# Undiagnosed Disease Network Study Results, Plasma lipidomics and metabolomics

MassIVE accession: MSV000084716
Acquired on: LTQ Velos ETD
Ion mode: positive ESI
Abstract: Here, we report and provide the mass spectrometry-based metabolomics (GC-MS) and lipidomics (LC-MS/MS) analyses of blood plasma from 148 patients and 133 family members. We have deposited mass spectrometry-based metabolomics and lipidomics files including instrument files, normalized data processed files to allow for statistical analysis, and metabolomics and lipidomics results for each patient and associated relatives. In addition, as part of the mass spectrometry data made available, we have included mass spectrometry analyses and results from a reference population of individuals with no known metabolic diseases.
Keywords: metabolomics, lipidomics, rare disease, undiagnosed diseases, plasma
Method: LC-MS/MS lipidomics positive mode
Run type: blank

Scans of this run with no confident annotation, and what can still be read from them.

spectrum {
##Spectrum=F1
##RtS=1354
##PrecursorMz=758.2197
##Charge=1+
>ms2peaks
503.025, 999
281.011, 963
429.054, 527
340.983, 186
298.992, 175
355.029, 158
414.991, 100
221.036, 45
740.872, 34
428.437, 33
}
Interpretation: Reads as siloxane background ion. A better scan would help confirm this. Estimated probability 0.93.

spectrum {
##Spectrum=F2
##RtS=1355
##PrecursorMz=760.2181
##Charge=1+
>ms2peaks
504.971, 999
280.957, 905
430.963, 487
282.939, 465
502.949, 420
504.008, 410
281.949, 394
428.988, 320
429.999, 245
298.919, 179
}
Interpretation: Reads as siloxane background ion. A better scan would help confirm this. Estimated probability 0.93.

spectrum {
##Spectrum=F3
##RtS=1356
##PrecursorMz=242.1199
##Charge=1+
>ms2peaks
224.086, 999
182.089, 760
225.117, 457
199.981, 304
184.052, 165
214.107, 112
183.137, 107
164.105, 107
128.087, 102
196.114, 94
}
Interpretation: Best ion formula, uncertain: C12H20NO2S+. A better scan would help confirm this. Estimated probability 0.66.

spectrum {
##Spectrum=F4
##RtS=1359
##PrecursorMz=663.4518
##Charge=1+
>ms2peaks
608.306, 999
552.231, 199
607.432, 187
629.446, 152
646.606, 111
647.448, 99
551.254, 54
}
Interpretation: The ion is C42H64O4P+. A better scan would help confirm this. Some main peaks are unassigned, so the spectrum may be mixed.

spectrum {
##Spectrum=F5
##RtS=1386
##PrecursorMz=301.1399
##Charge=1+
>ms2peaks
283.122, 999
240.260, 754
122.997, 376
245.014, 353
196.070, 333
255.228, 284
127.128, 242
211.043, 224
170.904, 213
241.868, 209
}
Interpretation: The ion is C16H22NaO4+. Another ion of the same compound would help confirm this.

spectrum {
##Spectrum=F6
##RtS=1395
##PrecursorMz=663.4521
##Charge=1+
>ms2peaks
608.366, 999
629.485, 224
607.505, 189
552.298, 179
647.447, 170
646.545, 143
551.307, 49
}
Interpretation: The ion is C42H64O4P+. A better scan would help confirm this. Some main peaks are unassigned, so the spectrum may be mixed.

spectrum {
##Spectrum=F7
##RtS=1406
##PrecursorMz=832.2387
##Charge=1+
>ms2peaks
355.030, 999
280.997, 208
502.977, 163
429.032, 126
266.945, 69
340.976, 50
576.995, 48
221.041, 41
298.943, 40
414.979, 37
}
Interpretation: Reads as siloxane background ion. A better scan would help confirm this. Estimated probability 0.93.

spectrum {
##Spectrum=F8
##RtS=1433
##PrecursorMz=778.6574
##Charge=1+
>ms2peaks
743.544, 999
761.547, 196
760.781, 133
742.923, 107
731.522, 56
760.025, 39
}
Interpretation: Best ion formula, uncertain: C44H91NO7P+. The selected precursor is its M+2 isotope peak.
